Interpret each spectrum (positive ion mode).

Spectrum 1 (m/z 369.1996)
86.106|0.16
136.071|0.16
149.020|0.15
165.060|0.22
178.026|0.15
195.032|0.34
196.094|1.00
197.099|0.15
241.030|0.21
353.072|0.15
Unknown. Observed at 143 s.

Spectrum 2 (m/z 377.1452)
86.094|0.03
99.043|0.02 (C5H7O2+)
172.083|0.06
198.065|0.04 (C11H8N3O+)
200.081|0.02 (C11H10N3O+)
216.076|0.07 (C11H10N3O2+)
243.087|0.28 (C14H13NO3+•)
244.089|0.08
375.246|0.02
377.145|1.00 (precursor)
Likely Riboflavin, Cc1cc2nc3c(=O)[nH]c(=O)nc-3n(CC(O)C(O)C(O)CO)c2cc1C (C17H20N4O6, [M+H]+). Likely class: Pteridines and derivatives. Observed at 144 s.
Candidates for C17H20N4O6 [M+H]+, with the chance of each: Riboflavin, Cc1cc2nc3c(=O)[nH]c(=O)nc-3n(CC(O)C(O)C(O)CO)c2cc1C (88%); other (12%)

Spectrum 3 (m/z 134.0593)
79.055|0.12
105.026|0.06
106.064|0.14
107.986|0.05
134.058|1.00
Likely formula C8H7NO ([M+H]+, ion C8H8NO+). Observed at 141 s.

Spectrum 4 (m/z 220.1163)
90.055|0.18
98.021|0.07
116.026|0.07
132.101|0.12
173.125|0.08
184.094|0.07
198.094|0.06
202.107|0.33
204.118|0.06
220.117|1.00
Ion formula C9H18NO5+; adduct and structure open. A better scan would help confirm this. Observed at 36 s.

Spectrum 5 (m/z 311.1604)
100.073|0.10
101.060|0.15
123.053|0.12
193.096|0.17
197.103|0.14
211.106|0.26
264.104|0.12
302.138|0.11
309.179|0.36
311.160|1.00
Fragments with one fitting formula: 101.060 C5H9O2+. Observed at 139 s.

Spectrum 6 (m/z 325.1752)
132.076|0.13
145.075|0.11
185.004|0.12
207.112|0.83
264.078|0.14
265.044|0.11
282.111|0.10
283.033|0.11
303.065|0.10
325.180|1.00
Fragments with one fitting formula: 145.075 C9H9N2+. Observed at 125 s.

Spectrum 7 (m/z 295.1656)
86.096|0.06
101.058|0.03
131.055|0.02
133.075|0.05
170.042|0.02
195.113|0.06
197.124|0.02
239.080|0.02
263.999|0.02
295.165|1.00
Ion formula C15H23N2O4+; adduct and structure open. A better scan would help confirm this. Observed at 129 s.

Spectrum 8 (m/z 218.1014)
84.044|0.19 (C4H6NO+)
102.054|0.06 (C4H8NO2+)
130.048|1.00 (C5H8NO3+ loss of C4H8O2)
131.974|0.06
148.034|0.06
148.060|0.96 (C5H10NO4+ loss of C4H6O)
149.062|0.07
172.096|0.11 (C8H14NO3+ loss of CH2O2)
200.092|0.26
218.102|0.50 (precursor)
Likely formula C9H15NO5 ([M+H]+, ion C9H16NO5+). Likely class: Carboxylic acids and derivatives. A better scan would help confirm this. Observed at 41 s.
Candidates for C9H15NO5 [M+H]+, with the chance of each: 2-(butanoylamino)pentanedioic acid, CCCC(=O)NC(CCC(=O)O)C(=O)O (14%); 2-(2-methylpropanoylamino)pentanedioic acid, CC(C)C(=O)NC(CCC(=O)O)C(=O)O (in silico) (4%); other (82%)

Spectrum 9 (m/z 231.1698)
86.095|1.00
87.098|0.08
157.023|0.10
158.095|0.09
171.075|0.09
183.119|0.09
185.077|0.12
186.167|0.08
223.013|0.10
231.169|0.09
Ion formula C11H23N2O3+; adduct and structure open. A better scan would help confirm this. Much of the strong signal is not assigned to this ion. Observed at 148 s.

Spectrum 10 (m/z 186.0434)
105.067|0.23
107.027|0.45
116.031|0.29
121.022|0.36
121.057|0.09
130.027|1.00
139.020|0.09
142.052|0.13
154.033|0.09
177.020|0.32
Precursor loses CO2 to 142.052. Observed at 144 s.

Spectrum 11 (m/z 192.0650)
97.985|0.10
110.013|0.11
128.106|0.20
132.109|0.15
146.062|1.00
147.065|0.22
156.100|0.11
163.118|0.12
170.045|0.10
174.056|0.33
Ion formula probably C10H10NO3+. Observed at 141 s.

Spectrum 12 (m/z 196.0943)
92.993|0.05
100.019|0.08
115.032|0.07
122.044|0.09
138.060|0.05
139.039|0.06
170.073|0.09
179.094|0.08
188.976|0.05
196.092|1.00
Ion formula C8H15NNaO3+; adduct and structure open. This ion alone may not settle the call. Observed at 116 s.

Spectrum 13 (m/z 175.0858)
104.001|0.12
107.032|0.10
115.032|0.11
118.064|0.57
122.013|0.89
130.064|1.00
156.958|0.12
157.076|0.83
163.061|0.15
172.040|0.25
Likely formula C10H10N2O ([M+H]+, ion C10H11N2O+). Observed at 48 s.

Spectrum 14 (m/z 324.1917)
86.096|0.20 (C5H12N+)
122.061|0.28
126.090|0.14 (C7H12NO+)
135.089|0.13
138.088|0.13
163.084|0.37
181.095|1.00 (C9H13N2O2+)
182.094|0.12
202.115|0.10
308.080|0.12
Ion formula probably C16H26N3O4+. Observed at 149 s.

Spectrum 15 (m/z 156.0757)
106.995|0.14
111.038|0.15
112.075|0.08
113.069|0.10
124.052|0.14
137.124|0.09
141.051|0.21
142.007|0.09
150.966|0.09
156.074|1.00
Ion formula probably C6H10N3O2+. A better scan would help confirm this. Observed at 42 s.

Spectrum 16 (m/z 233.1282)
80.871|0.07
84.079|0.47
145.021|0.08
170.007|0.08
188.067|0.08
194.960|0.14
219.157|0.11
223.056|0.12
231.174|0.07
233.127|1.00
Ion formula C13H17N2O2+; adduct and structure open. A better scan would help confirm this. Observed at 75 s.

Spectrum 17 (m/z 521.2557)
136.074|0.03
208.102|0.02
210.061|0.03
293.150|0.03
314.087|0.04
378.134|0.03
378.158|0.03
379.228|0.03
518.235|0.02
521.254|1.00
Ion formula probably C22H42NaO12+. This ion alone may not settle the call. Observed at 150 s.

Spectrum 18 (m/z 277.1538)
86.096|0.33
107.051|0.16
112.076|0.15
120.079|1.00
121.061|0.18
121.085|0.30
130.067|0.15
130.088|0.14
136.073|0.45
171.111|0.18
Likely formula C15H20N2O3 ([M+H]+, ion C15H21N2O3+). Observed at 143 s.

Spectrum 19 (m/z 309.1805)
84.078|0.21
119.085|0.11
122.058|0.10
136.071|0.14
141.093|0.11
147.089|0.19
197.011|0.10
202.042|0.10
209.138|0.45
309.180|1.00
Ion formula probably C16H25N2O4+. A better scan would help confirm this. Observed at 140 s.

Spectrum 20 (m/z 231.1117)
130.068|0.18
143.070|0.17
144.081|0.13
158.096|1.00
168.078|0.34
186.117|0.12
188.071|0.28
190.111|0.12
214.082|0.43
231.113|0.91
Fragments with one fitting formula: 144.081 C10H10N+. Observed at 106 s.

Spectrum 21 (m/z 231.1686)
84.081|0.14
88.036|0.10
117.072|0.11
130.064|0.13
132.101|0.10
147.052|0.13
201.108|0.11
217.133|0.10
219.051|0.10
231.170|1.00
Ion formula probably C11H23N2O3+. A better scan would help confirm this. Observed at 67 s.

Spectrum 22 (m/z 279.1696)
86.095|0.48
87.098|0.08
120.079|1.00 (C8H10N+)
121.083|0.06
122.086|0.06
166.086|0.09 (C9H12NO2+)
202.134|0.07
261.156|0.07
271.187|0.07
279.168|0.13 (precursor)
Likely formula C15H22N2O3 ([M+H]+, ion C15H23N2O3+). Likely class: Carboxylic acids and derivatives. Observed at 150 s.
Candidates for C15H22N2O3 [M+H]+, with the chance of each: H-Leu-Phe-OH, CC(C)CC(N)C(=O)NC(Cc1ccccc1)C(=O)O (21%); H-Ile-Phe, CCC(C)C(N)C(=O)NC(Cc1ccccc1)C(=O)O (17%); other (62%)

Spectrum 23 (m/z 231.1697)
86.095|0.23 (C5H12N+)
129.100|0.13
130.084|0.09
147.113|0.09 (C6H15N2O2+ loss of C5H8O)
166.123|0.25
168.137|0.09 (C10H18NO+ loss of CH5NO2)
184.133|0.49 (C10H18NO2+ loss of CH5NO)
194.113|0.09
214.147|0.07
231.169|1.00 (precursor)
Likely formula C11H22N2O3 ([M+H]+, ion C11H23N2O3+). Observed at 43 s.

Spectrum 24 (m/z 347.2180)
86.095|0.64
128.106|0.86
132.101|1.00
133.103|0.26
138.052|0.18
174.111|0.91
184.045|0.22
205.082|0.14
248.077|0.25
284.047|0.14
Possibly a dimer of the ion at 174.111. Fragments with one fitting formula: 132.101 C6H14NO2+. Observed at 142 s.

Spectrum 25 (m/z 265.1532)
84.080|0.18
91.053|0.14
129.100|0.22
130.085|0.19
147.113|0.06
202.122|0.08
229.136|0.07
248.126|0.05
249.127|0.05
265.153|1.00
Likely formula C14H20N2O3 ([M+H]+, ion C14H21N2O3+). Observed at 59 s.

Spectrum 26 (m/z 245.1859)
84.079|0.21
85.061|0.07
86.096|1.00 (C5H12N+)
130.081|0.07
182.151|0.22
183.159|0.13
187.786|0.07
188.062|0.07
199.174|0.08
245.185|0.53 (precursor)
Likely formula C12H24N2O3 ([M+H]+, ion C12H25N2O3+). Likely class: Carboxylic acids and derivatives. Observed at 133 s.
Candidates for C12H24N2O3 [M+H]+, with the chance of each: Leucylleucine, CC(C)CC(N)C(=O)NC(CC(C)C)C(=O)O (28%); H-Leu-Ile-OH, CCC(C)C(NC(=O)C(N)CC(C)C)C(=O)O (5%); other (67%)

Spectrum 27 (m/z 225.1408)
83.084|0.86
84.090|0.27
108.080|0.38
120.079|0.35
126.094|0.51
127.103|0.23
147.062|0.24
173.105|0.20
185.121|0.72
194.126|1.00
Fragments with one fitting formula: 108.080 C7H10N+. Observed at 151 s.

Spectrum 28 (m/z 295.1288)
84.044|0.20 (C4H6NO+)
120.079|0.55 (C8H10N+)
136.077|0.12
166.085|1.00 (C9H12NO2+)
167.086|0.16
191.121|0.14
232.098|0.19
279.117|0.13
293.132|0.15
295.127|0.40 (precursor)
Tentatively Glutamylphenylalanine, NC(CCC(=O)NC(Cc1ccccc1)C(=O)O)C(=O)O (C14H18N2O5, [M+H]+). Likely class: Carboxylic acids and derivatives. Observed at 81 s.
Candidates for C14H18N2O5 [M+H]+, with the chance of each: Glutamylphenylalanine, NC(CCC(=O)NC(Cc1ccccc1)C(=O)O)C(=O)O (58%); 4-amino-4-[(1-carboxy-2-phenylethyl)carbamoyl]butanoic acid, NC(CCC(=O)O)C(=O)NC(Cc1ccccc1)C(=O)O (5%); other (37%)

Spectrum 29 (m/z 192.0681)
98.059|0.28 (C5H8NO+ loss of C2H6O2S)
104.052|0.38 (C4H10NS+ loss of C3H4O3)
116.084|0.15
133.029|0.29
144.064|0.94 (C6H10NO3+ loss of CH4S)
146.061|1.00
150.057|0.93 (C5H12NO2S+ loss of C2H2O)
153.996|0.14
174.063|0.19
192.068|0.23 (precursor)
Ion formula C7H14NO3S+; adduct and structure open. Likely class: Carboxylic acids and derivatives. A better scan would help confirm this. Observed at 60 s.

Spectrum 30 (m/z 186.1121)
83.050|0.06
83.084|0.11
86.096|0.03
97.065|0.03
126.090|1.00 (C7H12NO+ loss of C2H4O2)
127.094|0.11
128.094|0.03
140.998|0.03
180.020|0.03
186.112|0.74 (precursor)
Likely formula C9H15NO3 ([M+H]+, ion C9H16NO3+). A better scan would help confirm this. Observed at 149 s.

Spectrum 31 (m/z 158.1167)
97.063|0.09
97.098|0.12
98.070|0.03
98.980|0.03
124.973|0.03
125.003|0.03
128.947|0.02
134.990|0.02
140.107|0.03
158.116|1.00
Ion formula C8H16NO2+; adduct and structure open. A better scan would help confirm this. Observed at 126 s.

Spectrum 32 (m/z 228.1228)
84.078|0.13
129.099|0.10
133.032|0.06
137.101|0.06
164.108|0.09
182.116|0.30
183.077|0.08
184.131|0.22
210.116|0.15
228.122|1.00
Ion formula C11H18NO4+; adduct and structure open. Observed at 40 s.

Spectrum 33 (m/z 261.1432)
84.042|0.13
86.095|0.52 (C5H12N+)
129.018|0.08 (C5H5O4+)
130.047|0.10
132.100|0.69 (C6H14NO2+)
198.109|0.15
215.124|0.08
244.121|0.40
257.034|0.08
261.142|1.00 (precursor)
[M+H]+ of C11H20N2O5; a weak lead is gamma-Glutamylleucine, CC(C)CC(NC(=O)CCC(N)C(=O)O)C(=O)O or something close to it. Likely class: Carboxylic acids and derivatives. Observed at 55 s.
Candidates for C11H20N2O5 [M+H]+, with the chance of each: gamma-Glutamylleucine, CC(C)CC(NC(=O)CCC(N)C(=O)O)C(=O)O (46%); gamma-Glu-Ile, CCC(C)C(NC(=O)CCC(N)C(=O)O)C(=O)O (24%); 2-[[(4S)-4-amino-4-carboxybutanoyl]amino]hexanoic acid, CCCCC(NC(=O)CCC(N)C(=O)O)C(=O)O (6%); Glu-Leu, CC(C)CC(NC(=O)C(N)CCC(=O)O)C(=O)O (5%); other (19%)

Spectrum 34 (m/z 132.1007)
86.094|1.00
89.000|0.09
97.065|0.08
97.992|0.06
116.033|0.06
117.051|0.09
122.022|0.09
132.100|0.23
Precursor loses CH2O2 to 86.094. Observed at 38 s.

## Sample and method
Organism: Homo sapiens
Acquired on: maXis
Run details: method: reverse phase C18, ESI positive, maXis II; extract: methanol-water (1:1); material: feces; clinical group: liver cirrhosis
Data set: twin study
Keywords: fecal, NAFLD, twins
MassIVE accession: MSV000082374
